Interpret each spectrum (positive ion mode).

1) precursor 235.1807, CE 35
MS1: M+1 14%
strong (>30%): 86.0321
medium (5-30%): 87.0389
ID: Ion formula probably C14H23N2O+. Some main peaks are unassigned, so the spectrum may be mixed. Retention 56.0 min.

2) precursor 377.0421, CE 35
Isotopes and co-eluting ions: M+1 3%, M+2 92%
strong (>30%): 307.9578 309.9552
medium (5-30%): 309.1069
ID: Reads as inorganic or metal-containing ion. A better scan would help confirm this. (p = 0.78). Retention 56.0 min.

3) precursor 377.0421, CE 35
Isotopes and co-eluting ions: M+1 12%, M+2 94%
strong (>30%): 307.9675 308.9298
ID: Reads as inorganic or metal-containing ion. A better scan would help confirm this. (p = 0.78). Retention 56.1 min.

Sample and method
Listed for the study as a whole: Jatropha curcas, blank sample
MS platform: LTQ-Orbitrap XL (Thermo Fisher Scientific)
This injection: organism: Jatropha curcas; tissue: fruit; dev stage: stage 4
Data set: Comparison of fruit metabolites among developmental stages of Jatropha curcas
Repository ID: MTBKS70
